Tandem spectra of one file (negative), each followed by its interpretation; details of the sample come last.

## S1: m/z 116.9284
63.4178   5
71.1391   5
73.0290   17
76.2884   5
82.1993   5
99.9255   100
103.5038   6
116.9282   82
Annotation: Reads as inorganic or metal-containing ion. This scan alone may not settle the call. tR 5.7 min. CE 35.

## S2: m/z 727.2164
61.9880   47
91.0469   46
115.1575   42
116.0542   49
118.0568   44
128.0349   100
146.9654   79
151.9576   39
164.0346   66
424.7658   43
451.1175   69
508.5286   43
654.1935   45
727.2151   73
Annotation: The ion is C30H32N9O13-. The selected precursor is its M+1 isotope peak. tR 5.6 min. CE 35.

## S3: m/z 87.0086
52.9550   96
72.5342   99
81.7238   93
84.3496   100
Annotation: The ion is C3H3O3-. Possibly formed in the source. Some main peaks are unassigned, so the spectrum may be mixed. tR 5.6 min. CE 35.

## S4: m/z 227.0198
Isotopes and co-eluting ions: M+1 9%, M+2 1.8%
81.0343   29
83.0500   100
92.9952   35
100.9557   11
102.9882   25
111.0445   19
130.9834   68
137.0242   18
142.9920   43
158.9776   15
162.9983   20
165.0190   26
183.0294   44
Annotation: C9H7O7-; most likely C9H8O7 as [M-H]-. No structure assigned. tR 5.6 min. CE 35.

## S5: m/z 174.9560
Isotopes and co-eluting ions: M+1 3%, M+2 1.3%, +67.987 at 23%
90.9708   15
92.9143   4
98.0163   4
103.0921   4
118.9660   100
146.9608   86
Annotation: Likely calcium adduct ion: CaC3H3O6-. tR 5.6 min. CE 35.

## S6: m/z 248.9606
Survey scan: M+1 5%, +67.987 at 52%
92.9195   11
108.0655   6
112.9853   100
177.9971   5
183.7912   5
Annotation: Reads as inorganic or metal-containing ion. tR 5.9 min. CE 35.

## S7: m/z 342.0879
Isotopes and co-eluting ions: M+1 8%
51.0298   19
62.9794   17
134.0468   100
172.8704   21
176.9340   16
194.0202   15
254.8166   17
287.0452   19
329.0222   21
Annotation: [M+HCOO]- of C11H15N5O3S; a weak lead is 5'-methylthioadenosine, CSCC1OC(n2cnc3c(N)ncnc32)C(O)C1O or something close to it. tR 5.7 min. CE 35.
Candidates for C11H15N5O3S [M+HCOO]-, with the chance of each: 5'-methylthioadenosine, CSCC1OC(n2cnc3c(N)ncnc32)C(O)C1O 47%; something else 53%
Peak assignments: m/z 287.0452 C9H11N4O5S- loss of C3H5N; m/z 194.0202 C7H4N3O4- loss of C5H12N2OS; m/z 134.0468 C5H4N5-

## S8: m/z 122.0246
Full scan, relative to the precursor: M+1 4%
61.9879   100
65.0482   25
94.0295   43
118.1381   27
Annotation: Tentative composition C6H4NO2-. This scan alone may not settle the call. Some main peaks are unassigned, so the spectrum may be mixed. tR 5.6 min. CE 35.

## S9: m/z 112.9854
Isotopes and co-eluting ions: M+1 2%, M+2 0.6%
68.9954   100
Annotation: Tentatively Trifluoroacetic acid, O=C(O)C(F)(F)F (C2HF3O2, [M-H]-). tR 5.6 min. CE 35.
Candidates for C2HF3O2 [M-H]-, with the chance of each: Trifluoroacetic acid, O=C(O)C(F)(F)F 65%; something else 35%
Peak assignments: m/z 68.9954 CF3- loss of CO2

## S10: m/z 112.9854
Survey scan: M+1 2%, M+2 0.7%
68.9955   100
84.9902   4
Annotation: [M-H]- of C2HF3O2, probably Trifluoroacetic acid, O=C(O)C(F)(F)F. tR 5.8 min. CE 35.
Candidates for C2HF3O2 [M-H]-, with the chance of each: Trifluoroacetic acid, O=C(O)C(F)(F)F 81%; something else 19%
Peak assignments: m/z 84.9902 CF3O- loss of CO; m/z 68.9955 CF3- loss of CO2

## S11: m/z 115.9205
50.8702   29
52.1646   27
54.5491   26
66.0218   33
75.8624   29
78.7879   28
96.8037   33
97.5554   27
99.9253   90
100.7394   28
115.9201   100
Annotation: Reads as inorganic or metal-containing ion. This scan alone may not settle the call. tR 5.9 min. CE 35.

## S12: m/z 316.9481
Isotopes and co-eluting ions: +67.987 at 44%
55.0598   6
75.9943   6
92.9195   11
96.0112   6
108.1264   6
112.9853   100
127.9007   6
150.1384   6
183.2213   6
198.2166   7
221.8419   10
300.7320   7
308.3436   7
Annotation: Reads as inorganic or metal-containing ion. This scan alone may not settle the call. tR 5.9 min. CE 35.

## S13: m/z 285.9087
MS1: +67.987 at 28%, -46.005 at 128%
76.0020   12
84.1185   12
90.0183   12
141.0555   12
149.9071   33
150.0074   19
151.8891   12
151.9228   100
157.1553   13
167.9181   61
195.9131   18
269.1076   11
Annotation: Reads as inorganic or metal-containing ion. tR 5.8 min. CE 35.

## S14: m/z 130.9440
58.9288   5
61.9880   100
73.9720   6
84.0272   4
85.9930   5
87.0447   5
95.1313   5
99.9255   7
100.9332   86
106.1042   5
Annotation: Reads as inorganic or metal-containing ion. The spectrum may be mixed. tR 5.8 min. CE 35.

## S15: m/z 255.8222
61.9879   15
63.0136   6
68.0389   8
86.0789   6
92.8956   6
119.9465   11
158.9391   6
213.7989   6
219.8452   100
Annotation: Reads as inorganic or metal-containing ion. This scan alone may not settle the call. tR 5.6 min. CE 35.

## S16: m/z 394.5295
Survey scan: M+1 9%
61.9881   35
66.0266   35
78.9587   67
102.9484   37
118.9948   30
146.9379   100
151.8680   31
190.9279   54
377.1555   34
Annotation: Reads as inorganic or metal-containing ion. tR 5.9 min. CE 35.

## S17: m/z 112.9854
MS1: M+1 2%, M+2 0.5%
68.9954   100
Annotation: [M-H]- of C2HF3O2, probably Trifluoroacetic acid, O=C(O)C(F)(F)F. tR 5.9 min. CE 35.
Candidates for C2HF3O2 [M-H]-, with the chance of each: Trifluoroacetic acid, O=C(O)C(F)(F)F 81%; something else 19%
Peak assignments: m/z 68.9954 CF3- loss of CO2

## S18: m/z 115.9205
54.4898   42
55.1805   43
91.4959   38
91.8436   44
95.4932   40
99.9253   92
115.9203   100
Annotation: Reads as inorganic or metal-containing ion. This scan alone may not settle the call. tR 5.9 min. CE 35.

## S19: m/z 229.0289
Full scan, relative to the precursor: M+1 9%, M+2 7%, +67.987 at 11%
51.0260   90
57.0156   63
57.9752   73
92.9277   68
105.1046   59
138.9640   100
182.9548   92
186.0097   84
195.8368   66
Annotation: Tentative composition C8H9N2O4S-. This scan alone may not settle the call. Some main peaks are unassigned, so the spectrum may be mixed. tR 5.7 min. CE 35.

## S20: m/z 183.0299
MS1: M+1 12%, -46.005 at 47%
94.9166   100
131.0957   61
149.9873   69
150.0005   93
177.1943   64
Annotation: Tentative composition C8H7O5-. Some main peaks are unassigned, so the spectrum may be mixed. tR 5.7 min. CE 35.

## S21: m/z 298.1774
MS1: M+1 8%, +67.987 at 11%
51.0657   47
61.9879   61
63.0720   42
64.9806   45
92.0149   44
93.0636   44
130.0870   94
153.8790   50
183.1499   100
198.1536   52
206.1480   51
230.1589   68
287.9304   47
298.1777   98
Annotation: Tentative composition C14H24N3O4-. This scan alone may not settle the call. Some main peaks are unassigned, so the spectrum may be mixed. tR 5.8 min. CE 35.

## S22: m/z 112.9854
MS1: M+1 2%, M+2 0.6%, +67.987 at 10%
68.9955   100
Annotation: Tentatively Trifluoroacetic acid, O=C(O)C(F)(F)F (C2HF3O2, [M-H]-). tR 5.7 min. CE 35.
Candidates for C2HF3O2 [M-H]-, with the chance of each: Trifluoroacetic acid, O=C(O)C(F)(F)F 60%; something else 40%
Peak assignments: m/z 68.9955 CF3- loss of CO2

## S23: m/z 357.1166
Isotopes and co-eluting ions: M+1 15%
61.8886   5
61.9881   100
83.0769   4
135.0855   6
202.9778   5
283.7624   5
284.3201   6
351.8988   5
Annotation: No formula scored well. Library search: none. tR 5.9 min. CE 35.

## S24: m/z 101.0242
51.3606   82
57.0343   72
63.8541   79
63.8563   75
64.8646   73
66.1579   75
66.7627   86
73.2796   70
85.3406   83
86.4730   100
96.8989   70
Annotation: Tentative composition C4H5O3-. Possibly formed in the source. Some main peaks are unassigned, so the spectrum may be mixed. The spectrum may be mixed. tR 5.7 min. CE 35.

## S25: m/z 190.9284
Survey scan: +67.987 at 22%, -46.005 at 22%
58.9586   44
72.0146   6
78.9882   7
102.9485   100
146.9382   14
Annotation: Reads as inorganic or metal-containing ion. tR 5.9 min. CE 35.

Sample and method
Sample origin: Vibrio cholerae
Acquired on: Thermo Fusion Orbitrap
Method: rp neg
Strain: N16961 background
Material: bacterial cells
Sample: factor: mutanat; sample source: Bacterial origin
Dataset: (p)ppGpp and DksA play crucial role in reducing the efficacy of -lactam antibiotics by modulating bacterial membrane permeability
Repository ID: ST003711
